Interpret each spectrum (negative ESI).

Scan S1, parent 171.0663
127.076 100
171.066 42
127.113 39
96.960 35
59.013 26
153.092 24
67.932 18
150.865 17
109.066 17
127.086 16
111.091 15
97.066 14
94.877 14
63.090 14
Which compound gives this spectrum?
Composition C8H11O4-; not identified further. The spectrum may be mixed. Retention time: 1222 s. Collision energy 40.

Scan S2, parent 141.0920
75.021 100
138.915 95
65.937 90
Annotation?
Tentative composition C8H13O2-. Some main peaks are unassigned, so the spectrum may be mixed. Retention time: 1221 s. Collision energy 40.

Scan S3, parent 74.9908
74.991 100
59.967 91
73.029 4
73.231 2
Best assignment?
C2H3OS-; most likely C2H4OS as [M-H]-. No structure assigned. Estimated probability 0.88. The spectrum may be mixed. Retention time: 1221 s. Collision energy 40.
Possible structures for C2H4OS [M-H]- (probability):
Thioacetic acid, CC(=O)S (49%)
something else (51%)

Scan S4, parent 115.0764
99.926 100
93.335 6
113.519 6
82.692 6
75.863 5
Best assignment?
Tentative composition C6H11O2-. This scan alone may not settle the call. Some main peaks are unassigned, so the spectrum may be mixed. Retention time: 1220 s. Collision energy 40.

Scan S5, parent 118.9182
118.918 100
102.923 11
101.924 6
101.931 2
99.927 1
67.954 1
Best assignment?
Likely inorganic or metal-containing ion. Estimated probability 0.80. Retention time: 1219 s. Collision energy 40.

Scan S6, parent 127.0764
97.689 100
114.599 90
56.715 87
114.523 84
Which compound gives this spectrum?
Tentative composition C7H11O2-. Possibly formed in the source. Retention time: 1223 s. Collision energy 40.

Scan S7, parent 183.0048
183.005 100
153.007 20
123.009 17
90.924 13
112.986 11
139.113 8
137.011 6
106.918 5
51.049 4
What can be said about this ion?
Composition C6H3N2O5-; not identified further. The spectrum may be mixed. Retention time: 1226 s. Collision energy 40.

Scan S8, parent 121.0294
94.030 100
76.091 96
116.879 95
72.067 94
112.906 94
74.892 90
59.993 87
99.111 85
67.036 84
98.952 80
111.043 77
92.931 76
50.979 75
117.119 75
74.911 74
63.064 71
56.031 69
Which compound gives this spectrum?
Composition C7H5O2-; not identified further. Possibly formed in the source. Some main peaks are unassigned, so the spectrum may be mixed. Retention time: 1217 s. Collision energy 40.

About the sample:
Instrument: Thermo Q Exactive HF-X Orbitrap
Method: negative ion data-dependent MS/MS
Run type: pooled QC
Sample metadata: material: Blood (serum); chromatography: HILIC; SeQuant ZIC- pHILIC (150 x 2.1mm,5um)
Project: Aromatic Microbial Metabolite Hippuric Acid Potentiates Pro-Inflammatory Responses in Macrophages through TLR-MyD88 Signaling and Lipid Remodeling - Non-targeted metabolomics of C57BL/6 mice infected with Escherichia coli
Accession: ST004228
